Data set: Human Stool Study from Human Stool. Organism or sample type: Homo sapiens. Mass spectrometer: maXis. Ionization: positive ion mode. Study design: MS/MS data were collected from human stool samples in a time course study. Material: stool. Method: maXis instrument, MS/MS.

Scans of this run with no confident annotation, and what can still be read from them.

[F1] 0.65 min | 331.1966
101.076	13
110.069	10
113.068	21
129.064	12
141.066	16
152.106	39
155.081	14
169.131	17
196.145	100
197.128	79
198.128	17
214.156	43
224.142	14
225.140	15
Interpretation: C14H27N4O5+; most likely C14H26N4O5 as [M+H]+. No structure assigned.
Possible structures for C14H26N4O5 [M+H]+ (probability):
Gln-Leu-Ala, CC(C)CC(NC(=O)C(N)CCC(N)=O)C(=O)NC(C)C(=O)O 0.45
Gln-Ile-Ala, CCC(C)C(NC(=O)C(N)CCC(N)=O)C(=O)NC(C)C(=O)O 0.11
other 0.44
Assigned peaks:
129.064 C5H9N2O2+
141.066 C6H9N2O2+
152.106 C9H14NO+
155.081 C7H11N2O2+
197.128 C10H17N2O2+

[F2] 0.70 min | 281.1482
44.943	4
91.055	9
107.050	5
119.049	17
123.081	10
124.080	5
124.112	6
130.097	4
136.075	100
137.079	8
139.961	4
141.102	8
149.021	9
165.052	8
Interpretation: C14H21N2O4+; most likely C14H20N2O4 as [M+H]+. No structure assigned. Likely class: Carboxylic acids and derivatives.
Assigned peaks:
91.055 C7H7+
107.050 C7H7O+
119.049 C8H7O+
123.081 C8H11O+
124.112 C8H14N+
136.075 C8H10NO+
141.102 C7H13N2O+

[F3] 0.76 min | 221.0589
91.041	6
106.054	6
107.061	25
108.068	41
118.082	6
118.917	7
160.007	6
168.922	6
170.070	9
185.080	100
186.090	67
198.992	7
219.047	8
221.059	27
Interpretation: Tentative composition C10H10ClN4+.
Assigned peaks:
107.061 C6H7N2+
170.070 C10H8N3+ (H2ClN lost)
185.080 C10H9N4+ (HCl lost)
221.059 precursor

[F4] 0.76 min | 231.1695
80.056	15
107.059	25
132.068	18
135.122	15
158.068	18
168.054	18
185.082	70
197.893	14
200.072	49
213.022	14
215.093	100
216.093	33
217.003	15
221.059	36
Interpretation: Tentative composition C11H23N2O3+. This scan alone may not settle the call. Some main peaks are unassigned, so the spectrum may be mixed.

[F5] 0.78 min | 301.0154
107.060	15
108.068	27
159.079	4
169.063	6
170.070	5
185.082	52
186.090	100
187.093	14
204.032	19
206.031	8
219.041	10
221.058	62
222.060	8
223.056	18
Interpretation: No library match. Formula candidates: C10H10ClN4O3S+ 0.15. Neutral losses: SO3 to 221.058.

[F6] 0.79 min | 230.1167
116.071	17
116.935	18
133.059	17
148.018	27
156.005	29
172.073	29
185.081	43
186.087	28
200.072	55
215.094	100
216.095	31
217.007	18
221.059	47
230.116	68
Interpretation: Tentative composition C14H16NO2+. Some main peaks are unassigned, so the spectrum may be mixed.

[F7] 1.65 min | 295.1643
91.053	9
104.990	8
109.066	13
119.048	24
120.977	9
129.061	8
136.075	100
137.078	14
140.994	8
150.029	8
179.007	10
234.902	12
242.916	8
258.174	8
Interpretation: Tentatively H-Tyr-Ile-OH, CCC(C)C(NC(=O)C(N)Cc1ccc(O)cc1)C(=O)O or a related isomer (C15H22N2O4, [M+H]+). Likely class: Carboxylic acids and derivatives.
Assigned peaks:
91.053 C7H7+
109.066 C7H9O+
119.048 C8H7O+
136.075 C8H10NO+
140.994 C4HN2O4+

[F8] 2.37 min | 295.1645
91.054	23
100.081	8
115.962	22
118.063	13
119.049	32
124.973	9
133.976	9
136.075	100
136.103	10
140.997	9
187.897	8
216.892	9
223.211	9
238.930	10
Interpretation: Tentative composition C15H23N2O4+. Likely class: Carboxylic acids and derivatives.
Possible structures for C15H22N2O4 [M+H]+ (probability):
CCCC(C)NC(=O)NC(Cc1ccc(O)cc1)C(=O)O 0.10
3-(4-hydroxyphenyl)-2-(pentylcarbamoylamino)propanoic acid, CCCCCNC(=O)NC(Cc1ccc(O)cc1)C(=O)O 0.05
CCC(CC)NC(=O)NC(Cc1ccc(O)cc1)C(=O)O 0.04
other 0.81
Assigned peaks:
91.054 C7H7+
119.049 C8H7O+
136.075 C8H10NO+

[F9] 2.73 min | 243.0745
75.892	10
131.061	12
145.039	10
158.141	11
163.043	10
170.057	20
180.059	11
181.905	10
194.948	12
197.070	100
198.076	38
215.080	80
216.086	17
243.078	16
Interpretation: C13H11N2O3+; most likely C13H10N2O3 as [M+H]+. No structure assigned. This scan alone may not settle the call.
Assigned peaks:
131.061 C8H7N2+
145.039 C8H5N2O+ (C5H6O2 lost)
197.070 C12H9N2O+ (CH2O2 lost)
215.080 C12H11N2O2+ (CO lost)
243.078 precursor

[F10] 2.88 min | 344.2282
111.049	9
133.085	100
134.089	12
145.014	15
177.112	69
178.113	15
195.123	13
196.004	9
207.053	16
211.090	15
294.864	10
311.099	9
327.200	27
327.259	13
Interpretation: [M+NH4]+ of C14H30O8; best candidate, uncertain: heptaethylene glycol, OCCOCCOCCOCCOCCOCCOCCO.
Possible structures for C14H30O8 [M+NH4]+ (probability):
heptaethylene glycol, OCCOCCOCCOCCOCCOCCOCCO 0.58
other 0.42
Assigned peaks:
133.085 C6H13O3+
145.014 C5H5O5+
177.112 C8H17O4+
195.123 C8H19O5+
327.200 C14H31O8+ (NH3 lost)

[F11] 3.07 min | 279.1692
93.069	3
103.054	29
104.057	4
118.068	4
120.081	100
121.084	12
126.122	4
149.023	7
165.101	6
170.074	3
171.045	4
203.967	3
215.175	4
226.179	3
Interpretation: Tentatively 2-[[(2S)-2-amino-3-phenylpropanoyl]amino]hexanoic acid, CCCCC(NC(=O)C(N)Cc1ccccc1)C(=O)O or a related isomer (C15H22N2O3, [M+H]+). Likely class: Carboxylic acids and derivatives.
Assigned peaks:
103.054 C8H7+
120.081 C8H10N+
149.023 C8H5O3+
165.101 C9H13N2O+

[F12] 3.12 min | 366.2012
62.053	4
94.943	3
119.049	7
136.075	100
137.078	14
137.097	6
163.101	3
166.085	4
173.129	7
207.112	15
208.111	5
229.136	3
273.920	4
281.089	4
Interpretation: C18H28N3O5+; most likely C18H27N3O5 as [M+H]+. No structure assigned.
Possible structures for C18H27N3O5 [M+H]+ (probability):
Tyr-Ala-Leu, CC(C)CC(NC(=O)C(C)NC(=O)C(N)Cc1ccc(O)cc1)C(=O)O 0.12
Ala-Tyr-Leu, CC(C)CC(NC(=O)C(Cc1ccc(O)cc1)NC(=O)C(C)N)C(=O)O 0.05
Tyr-Ala-Ile, CCC(C)C(NC(=O)C(C)NC(=O)C(N)Cc1ccc(O)cc1)C(=O)O 0.04
Tyr-Leu-Ala, CC(C)CC(NC(=O)C(N)Cc1ccc(O)cc1)C(=O)NC(C)C(=O)O 0.03
Ala-Tyr-Ile, CCC(C)C(NC(=O)C(Cc1ccc(O)cc1)NC(=O)C(C)N)C(=O)O 0.03
other 0.73
Assigned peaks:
119.049 C8H7O+
136.075 C8H10NO+
137.097 C9H13O+
173.129 C8H17N2O2+
207.112 C11H15N2O2+
208.111 C15H14N+

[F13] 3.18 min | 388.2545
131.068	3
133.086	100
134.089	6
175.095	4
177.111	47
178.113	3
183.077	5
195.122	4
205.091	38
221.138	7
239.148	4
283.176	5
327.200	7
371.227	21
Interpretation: Likely Octaethylene glycol, OCCOCCOCCOCCOCCOCCOCCOCCO (C16H34O9, [M+NH4]+). Likely class: Organooxygen compounds.
Possible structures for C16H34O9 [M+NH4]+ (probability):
Octaethylene glycol, OCCOCCOCCOCCOCCOCCOCCOCCO 0.88
other 0.12
Assigned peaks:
133.086 C6H13O3+ (piece *CCOCCOCCO)
175.095 C8H15O4+
177.111 C8H17O4+ (piece *CCOCCOCCOCCO)
239.148 C10H23O6+ (piece *OCCOCCOCCOCCOCCO)
283.176 C12H27O7+ (piece *OCCOCCOCCOCCOCCOCCO)
327.200 C14H31O8+ (piece *OCCOCCOCCOCCOCCOCCOCCO)
371.227 C16H35O9+ (NH3 lost)

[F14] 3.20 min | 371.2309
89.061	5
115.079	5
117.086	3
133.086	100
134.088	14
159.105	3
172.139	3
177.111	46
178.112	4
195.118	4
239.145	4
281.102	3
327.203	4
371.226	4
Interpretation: Tentative composition C16H35O9+. Another ion of the same compound would help confirm this.
Assigned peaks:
89.061 C4H9O2+
133.086 C6H13O3+
177.111 C8H17O4+
195.118 C15H15+
371.226 precursor

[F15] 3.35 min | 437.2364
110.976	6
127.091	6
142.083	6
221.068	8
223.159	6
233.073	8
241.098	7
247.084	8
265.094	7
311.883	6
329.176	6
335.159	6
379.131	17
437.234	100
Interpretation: Tentative composition C18H38NaO10+. Another ion of the same compound would help confirm this.

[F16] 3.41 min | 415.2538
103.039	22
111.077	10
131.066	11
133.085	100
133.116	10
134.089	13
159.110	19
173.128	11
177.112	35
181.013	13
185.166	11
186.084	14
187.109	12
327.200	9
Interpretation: [M+H]+ of C18H38O10; best candidate, uncertain: Nonaethylene glycol, OCCOCCOCCOCCOCCOCCOCCOCCOCCO. This scan alone may not settle the call.
Possible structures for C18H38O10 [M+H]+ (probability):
Nonaethylene glycol, OCCOCCOCCOCCOCCOCCOCCOCCOCCO 0.64
COCOCOCCCOCOCCCOCOCCCOCCOCCO 0.03
other 0.33
Assigned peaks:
103.039 C4H7O3+
133.085 C6H13O3+
177.112 C8H17O4+
187.109 C13H15O+
327.200 C14H31O8+ (C4H8O2 lost)

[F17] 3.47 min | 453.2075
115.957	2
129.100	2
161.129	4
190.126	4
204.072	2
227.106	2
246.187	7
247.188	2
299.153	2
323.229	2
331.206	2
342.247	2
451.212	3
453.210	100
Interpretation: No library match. Formula: undetermined. Neutral losses: C12H20O10 to 129.100.

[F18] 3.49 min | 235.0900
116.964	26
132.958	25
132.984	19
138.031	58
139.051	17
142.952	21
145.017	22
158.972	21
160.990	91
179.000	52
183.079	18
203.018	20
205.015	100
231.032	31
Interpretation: Probably not a sample metabolite as such: iron adduct ion, FeC11H19N2+.

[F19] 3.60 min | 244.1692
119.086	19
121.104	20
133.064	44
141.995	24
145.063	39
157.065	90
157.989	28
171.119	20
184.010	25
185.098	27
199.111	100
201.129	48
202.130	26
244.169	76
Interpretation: [M+H]+ of C16H21NO; best candidate, uncertain: 3-Hydroxymorphinan, Oc1ccc2c(c1)C13CCCCC1C(C2)NCC3.
Possible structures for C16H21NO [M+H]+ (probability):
3-Hydroxymorphinan, Oc1ccc2c(c1)C13CCCCC1C(C2)NCC3 0.58
Oc1ccc2c(c1)CC1NCCC23CCCCC13 0.19
Oc1cccc2c1CC1NCCC23CCCCC13 0.07
other 0.16
Assigned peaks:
119.086 C9H11+
133.064 C9H9O+
145.063 C10H9O+ (C6H13N lost)
157.065 C11H9O+ (C5H13N lost)
185.098 C13H13O+ (C3H9N lost)
199.111 C14H15O+ (C2H7N lost)
201.129 C14H17O+ (C2H5N lost)
244.169 precursor

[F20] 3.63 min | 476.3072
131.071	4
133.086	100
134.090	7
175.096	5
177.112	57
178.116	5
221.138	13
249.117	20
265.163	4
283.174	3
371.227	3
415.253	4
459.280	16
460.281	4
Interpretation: Likely decaethylene glycol, OCCOCCOCCOCCOCCOCCOCCOCCOCCOCCO (C20H42O11, [M+NH4]+). Likely class: Organooxygen compounds.
Possible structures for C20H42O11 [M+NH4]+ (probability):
decaethylene glycol, OCCOCCOCCOCCOCCOCCOCCOCCOCCOCCO 0.87
other 0.13
Assigned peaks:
133.086 C6H13O3+ (piece *CCOCCOCCO)
175.096 C8H15O4+
177.112 C8H17O4+ (piece *CCOCCOCCOCCO)
221.138 C10H21O5+ (piece *CCOCCOCCOCCOCCO)
415.253 C18H39O10+ (piece *OCCOCCOCCOCCOCCOCCOCCOCCOCCO)
459.280 C20H43O11+ (NH3 lost)

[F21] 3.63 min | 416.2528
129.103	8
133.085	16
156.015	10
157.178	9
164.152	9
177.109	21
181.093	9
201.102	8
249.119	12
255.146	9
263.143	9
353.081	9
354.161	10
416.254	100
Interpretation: Tentative composition C21H35N3NaO4+. Another ion of the same compound would help confirm this.
Assigned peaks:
129.103 C6H13N2O+
181.093 C7H14N2NaO2+
201.102 C12H13N2O+
249.119 C11H18N2NaO3+
255.146 C14H20N2NaO+
263.143 C19H19O+
416.254 precursor

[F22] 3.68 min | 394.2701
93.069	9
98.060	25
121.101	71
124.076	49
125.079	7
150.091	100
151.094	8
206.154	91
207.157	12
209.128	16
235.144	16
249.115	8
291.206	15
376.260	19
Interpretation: Tentative composition C21H36N3O4+.
Assigned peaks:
93.069 C7H9+
98.060 C5H8NO+
121.101 C9H13+
124.076 C7H10NO+
150.091 C9H12NO+
206.154 C13H20NO+
209.128 C11H17N2O2+
235.144 C13H19N2O2+
291.206 C17H27N2O2+
376.260 C21H34N3O3+ (H2O lost)

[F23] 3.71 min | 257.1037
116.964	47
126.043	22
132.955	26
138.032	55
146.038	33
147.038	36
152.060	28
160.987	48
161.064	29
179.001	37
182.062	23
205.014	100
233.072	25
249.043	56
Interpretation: Reads as metal adduct ion. This scan alone may not settle the call.

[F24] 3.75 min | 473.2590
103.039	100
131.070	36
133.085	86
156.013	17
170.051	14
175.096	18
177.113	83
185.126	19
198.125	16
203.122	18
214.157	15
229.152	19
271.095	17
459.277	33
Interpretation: Tentative composition C20H41O12+. This scan alone may not settle the call.
Assigned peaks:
103.039 C4H7O3+
131.070 C6H11O3+
133.085 C6H13O3+
175.096 C8H15O4+
177.113 C8H17O4+

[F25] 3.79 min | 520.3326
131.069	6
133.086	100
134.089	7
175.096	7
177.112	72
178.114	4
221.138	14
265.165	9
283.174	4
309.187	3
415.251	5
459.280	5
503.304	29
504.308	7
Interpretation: Likely undecaethylene glycol, OCCOCCOCCOCCOCCOCCOCCOCCOCCOCCOCCO (C22H46O12, [M+NH4]+). This scan alone may not settle the call.
Possible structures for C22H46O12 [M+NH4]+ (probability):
undecaethylene glycol, OCCOCCOCCOCCOCCOCCOCCOCCOCCOCCOCCO 0.78
other 0.22
Assigned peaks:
131.069 C6H11O3+
133.086 C6H13O3+ (piece *CCOCCOCCO)
175.096 C8H15O4+
177.112 C8H17O4+ (piece *CCOCCOCCOCCO)
221.138 C10H21O5+ (piece *CCOCCOCCOCCOCCO)
265.165 C12H25O6+ (piece *CCOCCOCCOCCOCCOCCO)
283.174 C12H27O7+ (piece *OCCOCCOCCOCCOCCOCCO)
415.251 C18H39O10+ (piece *OCCOCCOCCOCCOCCOCCOCCOCCOCCO)
459.280 C20H43O11+ (piece *OCCOCCOCCOCCOCCOCCOCCOCCOCCOCCO)
503.304 C22H47O12+ (NH3 lost)

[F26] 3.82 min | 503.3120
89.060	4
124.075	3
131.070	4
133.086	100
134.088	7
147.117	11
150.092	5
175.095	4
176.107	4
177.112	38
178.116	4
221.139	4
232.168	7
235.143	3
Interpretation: [M+H]+ of C22H46O12; best candidate, uncertain: undecaethylene glycol, OCCOCCOCCOCCOCCOCCOCCOCCOCCOCCOCCO. Likely class: Organooxygen compounds.
Possible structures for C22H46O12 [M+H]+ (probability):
undecaethylene glycol, OCCOCCOCCOCCOCCOCCOCCOCCOCCOCCOCCO 0.61
other 0.39
Assigned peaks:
133.086 C6H13O3+
147.117 C11H15+
177.112 C8H17O4+

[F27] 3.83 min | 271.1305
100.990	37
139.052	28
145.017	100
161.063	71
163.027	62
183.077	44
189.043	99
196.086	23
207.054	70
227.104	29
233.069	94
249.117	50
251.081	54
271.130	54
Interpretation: Probably not a sample metabolite as such: calcium adduct ion, CaC9H24N2O3Na+.

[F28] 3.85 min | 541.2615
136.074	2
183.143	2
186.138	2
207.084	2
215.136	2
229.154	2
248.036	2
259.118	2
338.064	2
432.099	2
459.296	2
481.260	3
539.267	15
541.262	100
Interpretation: The ion is C22H46KO12+. Another ion of the same compound would help confirm this.

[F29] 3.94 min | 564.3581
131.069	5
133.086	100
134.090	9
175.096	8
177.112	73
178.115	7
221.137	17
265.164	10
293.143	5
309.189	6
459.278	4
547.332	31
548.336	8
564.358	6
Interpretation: Likely dodecaethylene glycol, OCCOCCOCCOCCOCCOCCOCCOCCOCCOCCOCCOCCO (C24H50O13, [M+NH4]+). Likely class: Organooxygen compounds.
Possible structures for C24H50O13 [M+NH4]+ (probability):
dodecaethylene glycol, OCCOCCOCCOCCOCCOCCOCCOCCOCCOCCOCCOCCO 0.82
other 0.18
Assigned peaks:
131.069 C6H11O3+
133.086 C6H13O3+ (piece *CCOCCOCCO)
175.096 C8H15O4+
177.112 C8H17O4+ (piece *CCOCCOCCOCCO)
221.137 C10H21O5+ (piece *CCOCCOCCOCCOCCO)
265.164 C12H25O6+ (piece *CCOCCOCCOCCOCCOCCO)
309.189 C14H29O7+ (piece *CCOCCOCCOCCOCCOCCOCCO)
547.332 C24H51O13+ (NH3 lost)
564.358 precursor
